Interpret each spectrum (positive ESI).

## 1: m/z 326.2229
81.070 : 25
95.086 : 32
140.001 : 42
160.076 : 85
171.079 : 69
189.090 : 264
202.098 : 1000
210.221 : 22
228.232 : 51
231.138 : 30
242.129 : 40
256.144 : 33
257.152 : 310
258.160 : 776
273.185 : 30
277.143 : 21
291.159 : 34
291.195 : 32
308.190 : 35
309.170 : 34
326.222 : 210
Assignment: Likely formula C20H27N3O ([M+H]+, ion C20H28N3O+). tR 519 s.
Peak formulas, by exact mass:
326.222: C20H28N3O+ precursor
258.160: C15H20N3O+
257.152: C15H19N3O+•
202.098: C11H12N3O+
189.090: C10H11N3O+•
160.076: C10H10NO+

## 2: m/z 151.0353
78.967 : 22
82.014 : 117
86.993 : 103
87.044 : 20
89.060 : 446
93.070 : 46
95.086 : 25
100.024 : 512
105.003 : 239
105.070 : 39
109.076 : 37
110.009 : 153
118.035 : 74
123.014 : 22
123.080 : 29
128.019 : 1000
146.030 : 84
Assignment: Probably not a sample metabolite as such: magnesium adduct ion, MgC5H7N2O2+. tR 54 s.

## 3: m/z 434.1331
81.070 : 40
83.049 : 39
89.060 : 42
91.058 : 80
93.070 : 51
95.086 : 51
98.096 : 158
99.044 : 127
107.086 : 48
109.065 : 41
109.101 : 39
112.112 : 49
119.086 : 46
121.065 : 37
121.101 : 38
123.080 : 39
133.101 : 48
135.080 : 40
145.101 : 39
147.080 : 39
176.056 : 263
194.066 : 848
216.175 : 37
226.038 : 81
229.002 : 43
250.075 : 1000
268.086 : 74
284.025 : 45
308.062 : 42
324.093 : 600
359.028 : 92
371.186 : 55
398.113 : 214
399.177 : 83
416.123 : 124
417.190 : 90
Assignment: Neutral losses: H2O to 416.123, 2 H2O to 398.113. Low-mass fragments fit 99.044 C5H7O2+, 98.096 C6H12N+, 95.086 C7H11+, 93.070 C7H9+. tR 457 s.

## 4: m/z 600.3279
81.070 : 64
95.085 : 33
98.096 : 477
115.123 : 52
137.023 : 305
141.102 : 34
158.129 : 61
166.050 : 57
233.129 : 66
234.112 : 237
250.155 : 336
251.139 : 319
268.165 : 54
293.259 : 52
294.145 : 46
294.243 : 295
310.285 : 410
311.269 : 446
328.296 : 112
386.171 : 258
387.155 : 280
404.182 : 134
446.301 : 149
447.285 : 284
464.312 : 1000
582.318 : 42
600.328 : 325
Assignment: Tentative composition C32H46N3O8+. tR 559 s.
Peak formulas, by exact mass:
600.328: C32H46N3O8+ precursor
582.318: C32H44N3O7+
464.312: C25H42N3O5+
447.285: C25H39N2O5+
446.301: C25H40N3O4+
404.182: C20H26N3O6+
387.155: C20H23N2O6+
386.171: C20H24N3O5+
328.296: C18H38N3O2+
311.269: C18H35N2O2+
310.285: C18H36N3O+
294.243: C18H32NO2+
294.145: C14H20N3O4+
293.259: C18H33N2O+
268.165: C13H22N3O3+
251.139: C13H19N2O3+
250.155: C13H20N3O2+
234.112: C13H16NO3+
233.129: C13H17N2O2+
166.050: C8H8NO3+
158.129: C7H16N3O+
137.023: C7H5O3+
115.123: C6H15N2+
98.096: C6H12N+
81.070: C6H9+

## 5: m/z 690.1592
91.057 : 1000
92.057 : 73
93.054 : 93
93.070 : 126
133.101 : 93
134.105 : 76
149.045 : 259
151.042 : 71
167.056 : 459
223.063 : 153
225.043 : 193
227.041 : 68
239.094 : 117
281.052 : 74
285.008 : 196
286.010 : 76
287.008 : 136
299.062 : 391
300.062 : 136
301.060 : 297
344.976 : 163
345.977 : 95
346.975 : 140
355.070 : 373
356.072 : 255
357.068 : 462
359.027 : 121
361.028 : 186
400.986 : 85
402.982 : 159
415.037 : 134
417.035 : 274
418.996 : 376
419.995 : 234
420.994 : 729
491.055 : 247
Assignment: Low-mass fragments fit 133.101 C10H13+, 93.070 C7H9+, 93.054 C3H9O3+. tR 700 s.

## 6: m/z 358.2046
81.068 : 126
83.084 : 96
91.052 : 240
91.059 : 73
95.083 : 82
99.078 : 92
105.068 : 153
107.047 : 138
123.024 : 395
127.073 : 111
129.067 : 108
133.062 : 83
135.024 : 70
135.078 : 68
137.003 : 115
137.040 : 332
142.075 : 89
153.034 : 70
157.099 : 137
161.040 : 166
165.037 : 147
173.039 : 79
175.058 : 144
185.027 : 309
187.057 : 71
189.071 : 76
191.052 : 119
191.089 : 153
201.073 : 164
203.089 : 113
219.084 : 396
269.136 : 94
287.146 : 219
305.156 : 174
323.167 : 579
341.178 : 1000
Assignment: Likely formula C18H28O4S ([M+NH4]+, ion C18H32NO4S+). This scan alone may not settle the call. tR 559 s.
Peak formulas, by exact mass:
341.178: C18H29O4S+
323.167: C18H27O3S+
287.146: C18H23OS+
269.136: C18H21S+
191.089: C12H15S+
191.052: C11H11OS+
187.057: C12H11S+
185.027: C8H9O3S+
175.058: C11H11S+
165.037: C9H9OS+
91.059: C4H11S+

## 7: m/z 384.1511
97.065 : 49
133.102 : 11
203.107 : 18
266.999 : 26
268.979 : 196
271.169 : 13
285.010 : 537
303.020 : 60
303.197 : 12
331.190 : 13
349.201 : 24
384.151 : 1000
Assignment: Reads as siloxane background ion. tR 536 s.

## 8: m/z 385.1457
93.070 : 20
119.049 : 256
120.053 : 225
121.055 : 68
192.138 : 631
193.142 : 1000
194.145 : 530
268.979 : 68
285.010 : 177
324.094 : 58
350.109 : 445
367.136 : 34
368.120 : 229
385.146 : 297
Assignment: Neutral losses: NH3 to 368.120, H2O + NH3 to 350.109. tR 479 s.

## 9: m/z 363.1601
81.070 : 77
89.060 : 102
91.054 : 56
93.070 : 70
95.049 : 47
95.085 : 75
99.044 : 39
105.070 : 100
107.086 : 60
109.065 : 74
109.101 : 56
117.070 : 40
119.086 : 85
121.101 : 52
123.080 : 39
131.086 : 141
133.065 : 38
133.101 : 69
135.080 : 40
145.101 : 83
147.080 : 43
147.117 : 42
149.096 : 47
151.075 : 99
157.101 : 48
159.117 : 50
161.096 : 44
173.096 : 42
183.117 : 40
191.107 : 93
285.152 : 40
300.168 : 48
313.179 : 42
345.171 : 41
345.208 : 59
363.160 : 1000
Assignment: Tentative composition C18H28NaO4S+. This ion alone may not settle the call. tR 551 s.
Peak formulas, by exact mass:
363.160: C18H28NaO4S+ precursor
285.152: C15H25O3S+
191.107: C12H15O2+
183.117: C14H15+
173.096: C12H13O+
161.096: C11H13O+
159.117: C12H15+
157.101: C12H13+
151.075: C9H11O2+
149.096: C10H13O+
147.117: C11H15+
147.080: C10H11O+
145.101: C11H13+
135.080: C9H11O+
133.101: C10H13+
133.065: C9H9O+
131.086: C10H11+
123.080: C8H11O+
121.101: C9H13+
119.086: C9H11+
117.070: C9H9+
109.101: C8H13+
109.065: C7H9O+
107.086: C8H11+
105.070: C8H9+
99.044: C5H7O2+
95.085: C7H11+
95.049: C6H7O+
93.070: C7H9+
91.054: C7H7+
81.070: C6H9+

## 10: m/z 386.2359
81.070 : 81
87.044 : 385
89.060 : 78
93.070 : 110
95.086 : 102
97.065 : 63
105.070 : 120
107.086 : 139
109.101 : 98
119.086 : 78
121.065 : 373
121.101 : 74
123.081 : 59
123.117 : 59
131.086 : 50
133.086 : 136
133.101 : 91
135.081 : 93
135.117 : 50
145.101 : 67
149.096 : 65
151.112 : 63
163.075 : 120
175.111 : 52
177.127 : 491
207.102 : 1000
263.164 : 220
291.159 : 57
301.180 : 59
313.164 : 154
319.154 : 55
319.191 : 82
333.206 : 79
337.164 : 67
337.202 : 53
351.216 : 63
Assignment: Ranked ion formulas (unconfirmed): C20H36NO4S+ (score 0.84, explains 88%). If right, neutral C20H35NO4S, [M+H]+. Assuming C20H36NO4S+: fragments: 263.164 C16H23O3+, 207.102 C12H15O3+, 177.127 C12H17O+, 175.111 C12H15O+, 163.075 C10H11O2+, 151.112 C10H15O+, 149.096 C10H13O+, 145.101 C11H13+, 135.117 C10H15+, 135.081 C9H11O+, 133.101 C10H13+, 131.086 C10H11+, 123.117 C9H15+, 123.081 C8H11O+, 121.101 C9H13+, 121.065 C8H9O+, 119.086 C9H11+, 109.101 C8H13+, 107.086 C8H11+, 105.070 C8H9+, 97.065 C6H9O+, 95.086 C7H11+, 93.070 C7H9+, 87.044 C4H7O2+, 81.070 C6H9+. tR 541 s.

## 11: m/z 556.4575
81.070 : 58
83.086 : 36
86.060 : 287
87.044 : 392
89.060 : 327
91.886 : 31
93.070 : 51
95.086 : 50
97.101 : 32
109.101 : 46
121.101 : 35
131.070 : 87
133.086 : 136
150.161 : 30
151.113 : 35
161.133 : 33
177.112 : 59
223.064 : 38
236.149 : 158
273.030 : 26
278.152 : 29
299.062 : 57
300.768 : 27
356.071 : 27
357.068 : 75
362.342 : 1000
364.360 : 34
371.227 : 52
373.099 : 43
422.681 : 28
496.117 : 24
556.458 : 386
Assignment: Tentative composition C32H62NO6+. This ion alone may not settle the call. tR 712 s.
Peak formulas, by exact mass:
556.458: C32H62NO6+ precursor
362.342: C24H44NO+
236.149: C10H22NO5+
131.070: C6H11O3+
109.101: C8H13+
95.086: C7H11+
93.070: C7H9+
87.044: C4H7O2+
86.060: C4H8NO+
81.070: C6H9+

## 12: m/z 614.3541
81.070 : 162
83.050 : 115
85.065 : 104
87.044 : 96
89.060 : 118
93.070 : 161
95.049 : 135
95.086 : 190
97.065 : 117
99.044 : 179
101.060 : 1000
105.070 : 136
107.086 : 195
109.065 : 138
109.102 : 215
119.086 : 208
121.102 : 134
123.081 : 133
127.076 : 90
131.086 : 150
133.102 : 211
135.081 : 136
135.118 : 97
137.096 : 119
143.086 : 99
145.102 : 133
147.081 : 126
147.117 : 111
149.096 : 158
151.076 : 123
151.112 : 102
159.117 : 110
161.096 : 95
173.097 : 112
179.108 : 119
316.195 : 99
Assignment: Tentative composition C31H52NO11+. tR 589 s.
Peak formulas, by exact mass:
179.108: C11H15O2+
173.097: C12H13O+
161.096: C11H13O+
159.117: C12H15+
151.112: C10H15O+
151.076: C9H11O2+
149.096: C10H13O+
147.117: C11H15+
147.081: C10H11O+
145.102: C11H13+
143.086: C11H11+
137.096: C9H13O+
135.118: C10H15+
135.081: C9H11O+
133.102: C10H13+
131.086: C10H11+
127.076: C7H11O2+
123.081: C8H11O+
121.102: C9H13+
119.086: C9H11+
109.102: C8H13+
109.065: C7H9O+
107.086: C8H11+
105.070: C8H9+
101.060: C5H9O2+
99.044: C5H7O2+
97.065: C6H9O+
95.086: C7H11+
95.049: C6H7O+
93.070: C7H9+
89.060: C4H9O2+
87.044: C4H7O2+
85.065: C5H9O+
83.050: C5H7O+
81.070: C6H9+

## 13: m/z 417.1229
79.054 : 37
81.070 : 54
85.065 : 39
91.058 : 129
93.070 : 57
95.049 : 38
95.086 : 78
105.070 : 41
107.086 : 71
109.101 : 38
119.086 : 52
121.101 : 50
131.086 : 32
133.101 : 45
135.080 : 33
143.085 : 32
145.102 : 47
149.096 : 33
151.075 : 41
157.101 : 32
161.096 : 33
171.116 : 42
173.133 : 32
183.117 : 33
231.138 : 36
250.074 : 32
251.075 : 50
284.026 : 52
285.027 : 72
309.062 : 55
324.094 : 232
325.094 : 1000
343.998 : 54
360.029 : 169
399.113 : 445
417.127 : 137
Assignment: Ranked ion formulas (unconfirmed): C19H21N4O5S+ (score 0.23, explains 76%). Neutral losses: H2O to 399.113. Low-mass fragments fit 121.101 C9H13+, 119.086 C9H11+, 107.086 C8H11+, 95.086 C7H11+, 93.070 C7H9+, 81.070 C6H9+. tR 575 s.

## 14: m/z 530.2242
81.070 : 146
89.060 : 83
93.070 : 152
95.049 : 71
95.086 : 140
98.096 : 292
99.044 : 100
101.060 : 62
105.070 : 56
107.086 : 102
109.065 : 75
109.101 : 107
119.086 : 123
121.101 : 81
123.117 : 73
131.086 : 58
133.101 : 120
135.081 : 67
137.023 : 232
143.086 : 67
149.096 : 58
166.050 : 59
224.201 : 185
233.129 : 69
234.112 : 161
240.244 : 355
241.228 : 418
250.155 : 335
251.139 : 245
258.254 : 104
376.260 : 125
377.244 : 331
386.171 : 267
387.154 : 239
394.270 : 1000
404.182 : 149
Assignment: Tentative composition C24H36NO12+. This scan alone may not settle the call. tR 571 s.

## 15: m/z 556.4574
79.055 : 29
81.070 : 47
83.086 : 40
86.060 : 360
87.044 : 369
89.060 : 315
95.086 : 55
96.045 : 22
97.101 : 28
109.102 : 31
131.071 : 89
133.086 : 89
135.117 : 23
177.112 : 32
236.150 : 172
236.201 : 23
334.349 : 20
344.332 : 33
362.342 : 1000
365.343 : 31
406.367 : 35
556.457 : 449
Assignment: Tentative composition C32H62NO6+. This ion alone may not settle the call. tR 732 s.
Peak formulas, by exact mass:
556.457: C32H62NO6+ precursor
362.342: C24H44NO+
236.150: C10H22NO5+
131.071: C6H11O3+
95.086: C7H11+
87.044: C4H7O2+
86.060: C4H8NO+
83.086: C6H11+
81.070: C6H9+

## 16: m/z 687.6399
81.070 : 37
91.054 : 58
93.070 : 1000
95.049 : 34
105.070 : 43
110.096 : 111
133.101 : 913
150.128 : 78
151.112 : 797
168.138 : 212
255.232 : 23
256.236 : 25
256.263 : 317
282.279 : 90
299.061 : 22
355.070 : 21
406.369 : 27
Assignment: Ranked ion formulas (unconfirmed): C44H83N2O3+ (score 0.61, explains 96%). If right, neutral C44H82N2O3, [M+H]+. Assuming C44H83N2O3+: assigned ions: 282.279 C18H36NO+, 256.263 C16H34NO+, 168.138 C10H18NO+, 151.112 C10H15O+, 150.128 C10H16N+, 133.101 C10H13+, 110.096 C7H12N+, 105.070 C8H9+, 93.070 C7H9+, 91.054 C7H7+. tR 671 s.

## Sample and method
Source given for the study: environmental samples
Mass spectrometer: Q Exactive
Study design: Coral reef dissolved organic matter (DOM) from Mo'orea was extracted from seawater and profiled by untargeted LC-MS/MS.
Setting: coral reef, Mo'orea
Material: seawater DOM (PPL extract)
Method: Q Exactive LC-MS/MS, PPL extract
Title: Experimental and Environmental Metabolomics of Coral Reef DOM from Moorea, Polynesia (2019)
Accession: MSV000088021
